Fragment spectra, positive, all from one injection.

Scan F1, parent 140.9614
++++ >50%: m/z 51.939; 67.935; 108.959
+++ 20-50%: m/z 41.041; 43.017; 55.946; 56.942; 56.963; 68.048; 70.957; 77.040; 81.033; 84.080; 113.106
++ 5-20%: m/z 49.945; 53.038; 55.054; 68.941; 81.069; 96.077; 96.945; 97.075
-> No formula scored well. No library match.

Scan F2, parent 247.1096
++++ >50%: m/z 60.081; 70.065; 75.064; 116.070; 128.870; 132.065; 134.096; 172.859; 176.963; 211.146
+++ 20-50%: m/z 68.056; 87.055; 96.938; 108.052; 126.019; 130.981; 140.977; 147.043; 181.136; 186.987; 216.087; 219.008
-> Ion formula probably C10H19N2O3S+. This spectrum alone may not be enough to confirm it. Some main peaks are unassigned, so the spectrum may be mixed.

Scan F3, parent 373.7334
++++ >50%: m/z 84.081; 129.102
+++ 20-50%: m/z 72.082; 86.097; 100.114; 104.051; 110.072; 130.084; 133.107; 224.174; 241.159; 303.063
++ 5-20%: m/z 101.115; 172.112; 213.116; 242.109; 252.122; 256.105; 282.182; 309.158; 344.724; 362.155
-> Low-mass fragments fit 172.112 C12H14N+, 86.097 C5H12N+, 84.081 C5H10N+. Often a marker: 86.097 (leucine or isoleucine immonium), 84.081 (lysine or pipecolate immonium); isomers are possible. No formula scored well. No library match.

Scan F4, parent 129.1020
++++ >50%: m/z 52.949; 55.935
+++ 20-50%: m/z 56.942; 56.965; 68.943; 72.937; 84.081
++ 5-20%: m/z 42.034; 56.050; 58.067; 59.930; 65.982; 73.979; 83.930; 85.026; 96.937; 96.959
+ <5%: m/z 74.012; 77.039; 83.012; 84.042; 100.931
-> Precursor loses CH3NO to 84.081. Fragments: 84.081 C5H10N+, 56.050 C3H6N+, 42.034 C2H4N+. Likely formula C6H12N2O ([M+H]+, ion C6H13N2O+). Some main peaks are unassigned, so the spectrum may be mixed.

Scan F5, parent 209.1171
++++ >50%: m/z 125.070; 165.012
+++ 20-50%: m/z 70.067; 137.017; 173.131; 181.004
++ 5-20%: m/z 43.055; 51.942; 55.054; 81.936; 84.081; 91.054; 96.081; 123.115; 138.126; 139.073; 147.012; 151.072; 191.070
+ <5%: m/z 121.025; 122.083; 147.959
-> Low-mass fragments fit 91.054 C7H7+, 84.081 C5H10N+, 55.054 C4H7+, 43.055 C3H7+. No formula scored well. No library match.

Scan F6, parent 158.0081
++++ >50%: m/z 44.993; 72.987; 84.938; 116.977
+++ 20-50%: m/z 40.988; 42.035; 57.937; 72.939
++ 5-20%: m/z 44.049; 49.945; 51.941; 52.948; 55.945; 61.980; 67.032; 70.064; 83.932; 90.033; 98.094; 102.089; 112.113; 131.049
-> No formula scored well. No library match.

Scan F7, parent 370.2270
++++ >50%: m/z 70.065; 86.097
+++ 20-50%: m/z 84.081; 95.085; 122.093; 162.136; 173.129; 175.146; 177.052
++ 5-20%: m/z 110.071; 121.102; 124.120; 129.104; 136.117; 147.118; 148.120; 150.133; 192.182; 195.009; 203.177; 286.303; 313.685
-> Low-mass fragments fit 121.102 C9H13+, 95.085 C7H11+, 86.097 C5H12N+, 84.081 C5H10N+, 70.065 C4H8N+. Often a marker: 86.097 (leucine or isoleucine immonium), 84.081 (lysine or pipecolate immonium), 70.065 (proline immonium); isomers are possible. No formula scored well. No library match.

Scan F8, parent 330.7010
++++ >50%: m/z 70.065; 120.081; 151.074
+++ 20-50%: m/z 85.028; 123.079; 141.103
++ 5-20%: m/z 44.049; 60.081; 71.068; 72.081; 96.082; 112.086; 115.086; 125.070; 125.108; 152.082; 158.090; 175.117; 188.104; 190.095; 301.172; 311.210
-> Low-mass fragments fit 125.108 C7H13N2+, 120.081 C8H10N+, 115.086 C5H11N2O+, 85.028 C4H5O2+, 72.081 C4H10N+, 70.065 C4H8N+, 60.081 C3H10N+, 44.049 C2H6N+. Often a marker: 120.081 (phenylalanine immonium), 85.028 (the acylcarnitine marker), 70.065 (proline immonium); isomers are possible. No formula scored well. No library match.

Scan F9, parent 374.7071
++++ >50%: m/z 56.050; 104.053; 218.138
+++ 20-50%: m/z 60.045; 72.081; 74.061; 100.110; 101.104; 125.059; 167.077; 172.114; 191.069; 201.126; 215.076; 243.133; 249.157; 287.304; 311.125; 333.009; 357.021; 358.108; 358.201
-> Low-mass fragments fit 74.061 C3H8NO+, 72.081 C4H10N+, 60.045 C2H6NO+, 56.050 C3H6N+. No formula scored well. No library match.

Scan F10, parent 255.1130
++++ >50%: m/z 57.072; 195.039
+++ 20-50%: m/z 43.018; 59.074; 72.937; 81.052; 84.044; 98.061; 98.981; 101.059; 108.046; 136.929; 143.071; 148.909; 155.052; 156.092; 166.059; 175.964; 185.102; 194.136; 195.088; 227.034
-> Low-mass fragments fit 43.018 C2H3O+. No formula scored well. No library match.

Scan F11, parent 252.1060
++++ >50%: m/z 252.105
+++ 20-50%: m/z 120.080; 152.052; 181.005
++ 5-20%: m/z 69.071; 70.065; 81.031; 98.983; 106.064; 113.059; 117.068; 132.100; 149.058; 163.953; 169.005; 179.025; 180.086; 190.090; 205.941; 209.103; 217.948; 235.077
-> Low-mass fragments fit 120.080 C8H10N+, 70.065 C4H8N+, 69.071 C5H9+. Often a marker: 120.080 (phenylalanine immonium), 70.065 (proline immonium); isomers are possible. No formula scored well. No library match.

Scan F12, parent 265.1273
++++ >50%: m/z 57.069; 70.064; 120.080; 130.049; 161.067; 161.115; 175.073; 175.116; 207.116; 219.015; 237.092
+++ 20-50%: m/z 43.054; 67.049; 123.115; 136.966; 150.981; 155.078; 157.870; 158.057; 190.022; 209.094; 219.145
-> Low-mass fragments fit 130.049 C5H8NO3+, 70.064 C4H8N+, 57.069 C4H9+, 43.054 C3H7+. Often a marker: 70.064 (proline immonium); isomers are possible. No formula scored well. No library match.

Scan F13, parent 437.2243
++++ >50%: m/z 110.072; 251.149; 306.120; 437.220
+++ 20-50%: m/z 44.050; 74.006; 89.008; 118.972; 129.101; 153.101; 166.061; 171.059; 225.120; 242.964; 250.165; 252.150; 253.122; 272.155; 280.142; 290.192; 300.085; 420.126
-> Low-mass fragments fit 44.050 C2H6N+. No formula scored well. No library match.

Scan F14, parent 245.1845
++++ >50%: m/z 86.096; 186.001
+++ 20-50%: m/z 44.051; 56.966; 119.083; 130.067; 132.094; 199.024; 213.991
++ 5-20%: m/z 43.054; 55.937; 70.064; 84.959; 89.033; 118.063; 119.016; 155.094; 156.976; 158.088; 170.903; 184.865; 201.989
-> Low-mass fragments fit 86.096 C5H12N+, 43.054 C3H7+. Often a marker: 86.096 (leucine or isoleucine immonium); isomers are possible. No formula scored well. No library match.

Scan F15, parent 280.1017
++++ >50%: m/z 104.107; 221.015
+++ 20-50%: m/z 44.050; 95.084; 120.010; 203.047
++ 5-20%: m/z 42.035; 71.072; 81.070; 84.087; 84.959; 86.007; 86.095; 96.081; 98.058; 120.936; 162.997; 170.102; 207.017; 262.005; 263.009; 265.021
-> Low-mass fragments fit 104.107 C5H14NO+, 96.081 C6H10N+, 81.070 C6H9+, 44.050 C2H6N+. Often a marker: 104.107 (choline); isomers are possible. Tentative formulas, best first: C14H18NO3S+, score 0.09. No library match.

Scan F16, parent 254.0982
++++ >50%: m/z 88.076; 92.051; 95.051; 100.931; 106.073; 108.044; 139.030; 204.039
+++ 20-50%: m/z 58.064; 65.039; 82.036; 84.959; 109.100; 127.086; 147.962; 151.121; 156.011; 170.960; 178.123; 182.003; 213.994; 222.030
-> Low-mass fragments fit 88.076 C4H10NO+, 65.039 C5H5+, 58.064 C3H8N+. No formula scored well. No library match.

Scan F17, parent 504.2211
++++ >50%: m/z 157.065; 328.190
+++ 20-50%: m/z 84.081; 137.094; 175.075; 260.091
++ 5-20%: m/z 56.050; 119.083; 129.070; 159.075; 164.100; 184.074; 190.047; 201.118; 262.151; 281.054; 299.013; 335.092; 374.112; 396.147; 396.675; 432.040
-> Precursor loses C6H8O6 to 328.190. Low-mass fragments fit 129.070 C10H9+, 84.081 C5H10N+, 56.050 C3H6N+. Often a marker: 84.081 (lysine or pipecolate immonium); isomers are possible. No formula scored well. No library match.

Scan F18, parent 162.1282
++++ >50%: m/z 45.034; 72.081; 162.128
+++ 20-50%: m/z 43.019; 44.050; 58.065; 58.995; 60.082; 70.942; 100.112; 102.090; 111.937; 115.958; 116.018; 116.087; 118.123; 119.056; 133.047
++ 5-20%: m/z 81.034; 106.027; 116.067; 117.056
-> Precursor loses C2H6O to 116.087. Low-mass fragments fit 58.065 C3H8N+, 44.050 C2H6N+. No formula scored well. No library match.

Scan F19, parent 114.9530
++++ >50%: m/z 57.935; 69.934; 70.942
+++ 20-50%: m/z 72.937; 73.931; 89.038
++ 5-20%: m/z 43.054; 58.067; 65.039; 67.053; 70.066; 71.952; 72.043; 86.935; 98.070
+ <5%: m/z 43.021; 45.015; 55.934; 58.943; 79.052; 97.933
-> Reads as inorganic or metal-containing ion. Confidence 0.80.

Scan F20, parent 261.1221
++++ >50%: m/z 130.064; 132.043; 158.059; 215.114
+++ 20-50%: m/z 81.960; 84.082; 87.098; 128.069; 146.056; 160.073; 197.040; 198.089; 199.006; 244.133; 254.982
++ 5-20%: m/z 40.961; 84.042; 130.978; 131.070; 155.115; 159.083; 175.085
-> Tentative formulas, best first: C14H17N2O3+, score 0.42. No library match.

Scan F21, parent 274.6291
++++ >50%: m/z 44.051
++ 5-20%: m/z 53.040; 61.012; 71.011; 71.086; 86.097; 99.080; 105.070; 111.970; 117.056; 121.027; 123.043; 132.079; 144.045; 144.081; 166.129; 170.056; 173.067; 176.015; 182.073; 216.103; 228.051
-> Low-mass fragments fit 71.086 C5H11+. No formula scored well. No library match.

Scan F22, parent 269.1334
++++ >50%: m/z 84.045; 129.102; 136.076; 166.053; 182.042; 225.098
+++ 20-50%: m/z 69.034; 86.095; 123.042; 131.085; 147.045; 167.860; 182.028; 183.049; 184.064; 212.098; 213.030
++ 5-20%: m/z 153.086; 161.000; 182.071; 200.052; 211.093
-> Low-mass fragments fit 136.076 C8H10NO+, 84.045 C4H6NO+. Often a marker: 136.076 (tyrosine immonium), 84.045 (glutamate or glutamine fragment); isomers are possible. Tentative formulas, best first: C9H21N2O7+, score 0.10. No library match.

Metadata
Source: Homo sapiens
Acquired on: 6545 Q-TOF LC/MS
Study: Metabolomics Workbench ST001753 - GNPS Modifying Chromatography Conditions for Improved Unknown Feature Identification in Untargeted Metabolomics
